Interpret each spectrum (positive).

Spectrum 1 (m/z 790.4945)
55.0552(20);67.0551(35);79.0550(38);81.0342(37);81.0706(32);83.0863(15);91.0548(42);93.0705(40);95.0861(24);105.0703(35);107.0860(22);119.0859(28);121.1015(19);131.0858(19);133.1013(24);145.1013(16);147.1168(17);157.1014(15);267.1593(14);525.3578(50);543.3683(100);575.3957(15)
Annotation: Small ions: 157.1014 C12H13+, 147.1168 C11H15+, 145.1013 C11H13+, 133.1013 C10H13+, 131.0858 C10H11+, 121.1015 C9H13+, 119.0859 C9H11+, 107.0860 C8H11+, 105.0703 C8H9+, 95.0861 C7H11+, 93.0705 C7H9+, 91.0548 C7H7+, 83.0863 C6H11+, 81.0706 C6H9+, 81.0342 C5H5O+, 79.0550 C6H7+. No confident formula. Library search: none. CE 27.5.

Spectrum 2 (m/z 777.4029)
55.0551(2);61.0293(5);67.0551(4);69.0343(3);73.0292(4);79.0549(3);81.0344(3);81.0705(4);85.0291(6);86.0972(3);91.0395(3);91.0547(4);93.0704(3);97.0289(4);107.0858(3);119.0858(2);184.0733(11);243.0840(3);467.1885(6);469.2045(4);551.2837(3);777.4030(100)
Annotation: Small ions: 119.0858 C9H11+, 107.0858 C8H11+, 97.0289 C5H5O2+, 93.0704 C7H9+, 91.0547 C7H7+, 91.0395 C3H7O3+, 86.0972 C5H12N+, 85.0291 C4H5O2+, 81.0705 C6H9+, 79.0549 C6H7+. No confident formula. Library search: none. CE 27.5.

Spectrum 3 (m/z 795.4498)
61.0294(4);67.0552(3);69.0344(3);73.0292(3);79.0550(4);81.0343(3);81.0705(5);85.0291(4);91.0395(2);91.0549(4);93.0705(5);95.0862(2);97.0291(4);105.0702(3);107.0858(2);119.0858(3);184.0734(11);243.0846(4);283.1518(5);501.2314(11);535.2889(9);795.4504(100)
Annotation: Small ions: 119.0858 C9H11+, 107.0858 C8H11+, 105.0702 C8H9+, 97.0291 C5H5O2+, 95.0862 C7H11+, 93.0705 C7H9+, 91.0549 C7H7+, 91.0395 C3H7O3+, 85.0291 C4H5O2+, 81.0705 C6H9+, 79.0550 C6H7+, 73.0292 C3H5O2+. No confident formula. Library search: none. CE 27.5.

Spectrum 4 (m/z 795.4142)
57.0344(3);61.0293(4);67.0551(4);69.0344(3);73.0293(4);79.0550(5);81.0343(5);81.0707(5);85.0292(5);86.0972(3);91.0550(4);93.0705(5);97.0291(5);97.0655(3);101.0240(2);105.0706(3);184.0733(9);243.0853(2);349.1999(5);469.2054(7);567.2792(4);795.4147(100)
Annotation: Small ions: 105.0706 C8H9+, 101.0240 C4H5O3+, 97.0655 C6H9O+, 97.0291 C5H5O2+, 93.0705 C7H9+, 91.0550 C7H7+, 85.0292 C4H5O2+, 81.0343 C5H5O+, 79.0550 C6H7+. No confident formula. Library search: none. CE 27.5.

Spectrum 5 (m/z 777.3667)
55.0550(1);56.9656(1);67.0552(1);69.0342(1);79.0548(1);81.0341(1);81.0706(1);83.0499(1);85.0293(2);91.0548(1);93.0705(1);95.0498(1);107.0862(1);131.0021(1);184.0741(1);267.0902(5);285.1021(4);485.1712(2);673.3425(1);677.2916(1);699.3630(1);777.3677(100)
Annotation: Small ions: 107.0862 C8H11+, 95.0498 C6H7O+, 93.0705 C7H9+, 91.0548 C7H7+, 83.0499 C5H7O+, 81.0706 C6H9+, 81.0341 C5H5O+, 79.0548 C6H7+, 69.0342 C4H5O+. No confident formula. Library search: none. CE 27.5.

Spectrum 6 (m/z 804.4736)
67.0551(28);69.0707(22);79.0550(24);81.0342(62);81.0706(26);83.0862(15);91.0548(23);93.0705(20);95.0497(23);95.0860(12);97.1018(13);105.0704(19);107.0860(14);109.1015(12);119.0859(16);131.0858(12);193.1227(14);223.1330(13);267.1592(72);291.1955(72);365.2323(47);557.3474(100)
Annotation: Small ions: 131.0858 C10H11+, 119.0859 C9H11+, 109.1015 C8H13+, 107.0860 C8H11+, 105.0704 C8H9+, 97.1018 C7H13+, 95.0860 C7H11+, 95.0497 C6H7O+, 93.0705 C7H9+, 91.0548 C7H7+, 83.0862 C6H11+, 81.0706 C6H9+, 81.0342 C5H5O+, 79.0550 C6H7+. No confident formula. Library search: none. CE 27.5.

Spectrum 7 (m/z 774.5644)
60.0817(6) (C3H10N+);71.0738(3);86.0971(30) (C5H12N+);98.9847(3);125.0001(20) (C2H6O4P+);184.0735(100) (C5H15NO4P+);756.5539(7) (C42H79NO8P+ (loss of H2O))
Annotation: C42H81NO9P+; most likely C42H80NO9P as [M+H]+. No structure assigned. CE 27.5.

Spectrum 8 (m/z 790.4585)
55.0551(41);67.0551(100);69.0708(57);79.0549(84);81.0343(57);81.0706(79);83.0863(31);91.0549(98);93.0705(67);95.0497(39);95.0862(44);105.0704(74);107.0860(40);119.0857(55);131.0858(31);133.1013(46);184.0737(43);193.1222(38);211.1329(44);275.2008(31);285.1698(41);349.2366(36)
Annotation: Small ions: 133.1013 C10H13+, 131.0858 C10H11+, 119.0857 C9H11+, 107.0860 C8H11+, 105.0704 C8H9+, 95.0862 C7H11+, 95.0497 C6H7O+, 93.0705 C7H9+, 91.0549 C7H7+, 83.0863 C6H11+, 81.0706 C6H9+, 81.0343 C5H5O+, 79.0549 C6H7+. No confident formula. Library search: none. CE 27.5.

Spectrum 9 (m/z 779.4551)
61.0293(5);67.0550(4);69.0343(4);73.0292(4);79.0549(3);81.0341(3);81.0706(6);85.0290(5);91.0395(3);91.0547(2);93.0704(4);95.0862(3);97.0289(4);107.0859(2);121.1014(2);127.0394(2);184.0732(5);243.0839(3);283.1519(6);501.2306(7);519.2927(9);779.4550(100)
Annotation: Small ions: 127.0394 C6H7O3+, 121.1014 C9H13+, 107.0859 C8H11+, 97.0289 C5H5O2+, 95.0862 C7H11+, 93.0704 C7H9+, 91.0547 C7H7+, 91.0395 C3H7O3+, 85.0290 C4H5O2+, 81.0706 C6H9+, 81.0341 C5H5O+, 79.0549 C6H7+, 73.0292 C3H5O2+. No confident formula. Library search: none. CE 27.5.

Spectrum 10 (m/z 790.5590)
60.0817(6) (C3H10N+);86.0971(29) (C5H12N+);98.9847(3);125.0001(19) (C2H6O4P+);184.0735(100) (C5H15NO4P+);790.5590(4) (C42H81NO10P+ precursor)
Annotation: Tentatively the lipid PC 34:2;O2 (C42H80NO10P, [M+H]+). CE 27.5.

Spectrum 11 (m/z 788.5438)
60.0817(6) (C3H10N+);71.0738(4);86.0971(28) (C5H12N+);98.9847(3);104.1075(3);125.0001(19) (C2H6O4P+);184.0735(100) (C5H15NO4P+);788.5432(5) (C42H79NO10P+ precursor)
Annotation: Likely the lipid PS 36:2 (C42H78NO10P, [M+H]+). CE 27.5.

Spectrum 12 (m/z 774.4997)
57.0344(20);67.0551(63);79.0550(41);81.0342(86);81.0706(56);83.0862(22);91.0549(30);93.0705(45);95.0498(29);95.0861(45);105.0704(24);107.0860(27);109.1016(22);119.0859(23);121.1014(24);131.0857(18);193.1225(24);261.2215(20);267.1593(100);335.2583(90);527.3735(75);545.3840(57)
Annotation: Small ions: 131.0857 C10H11+, 121.1014 C9H13+, 119.0859 C9H11+, 109.1016 C8H13+, 107.0860 C8H11+, 105.0704 C8H9+, 95.0861 C7H11+, 95.0498 C6H7O+, 93.0705 C7H9+, 91.0549 C7H7+, 83.0862 C6H11+, 81.0706 C6H9+, 81.0342 C5H5O+, 79.0550 C6H7+. No confident formula. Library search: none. CE 27.5.

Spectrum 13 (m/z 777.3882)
61.0293(3);67.0550(5) (C5H7+);85.0291(5) (C4H5O2+);97.0289(4) (C5H5O2+);109.1015(5) (C8H13+);283.1523(5) (C13H24NaO5+);413.1787(13) (C18H30NaO9+);501.2310(14) (C22H38NaO11+);673.3407(100) (C31H54NaO14+ (loss of C4H8O3));674.3460(4);777.3912(9) (C35H62NaO17+ precursor)
Annotation: Tentative composition C35H62NaO17+. CE 27.5.

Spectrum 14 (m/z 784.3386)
55.0551(4);67.0550(7) (C5H7+);69.0707(7) (C5H9+);81.0705(5) (C6H9+);91.0548(6) (C7H7+);93.0704(5) (C7H9+);95.0861(17) (C7H11+);97.0290(4) (C5H5O2+);105.0703(10) (C8H9+);107.0860(5) (C8H11+);109.1016(20) (C8H13+);119.0858(41) (C9H11+);121.1015(3);133.1013(48) (C10H13+);135.1169(7) (C10H15+);137.0962(8) (C9H13O+);145.1012(4);147.1168(10) (C11H15+);151.1481(3);175.1482(100) (C13H19+);177.0547(7) (C10H9O3+);193.1588(25) (C13H21O+)
Annotation: C37H54NO17+; most likely C37H50O17 as [M+NH4]+. No structure assigned. CE 27.5.

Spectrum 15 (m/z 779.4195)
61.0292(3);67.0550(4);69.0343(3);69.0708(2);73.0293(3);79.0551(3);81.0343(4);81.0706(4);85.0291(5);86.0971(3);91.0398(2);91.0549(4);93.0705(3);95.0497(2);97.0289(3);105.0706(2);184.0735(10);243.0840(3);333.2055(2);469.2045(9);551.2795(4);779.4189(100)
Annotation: Small ions: 105.0706 C8H9+, 97.0289 C5H5O2+, 95.0497 C6H7O+, 93.0705 C7H9+, 91.0549 C7H7+, 91.0398 C3H7O3+, 86.0971 C5H12N+, 85.0291 C4H5O2+, 81.0706 C6H9+. No confident formula. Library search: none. CE 27.5.

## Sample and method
Study organism: Calystegia hederacea
MS platform: Q Exactive
Dataset: Reference metabolome of Calystegia hederacea, several tissues, redundant spectra removed
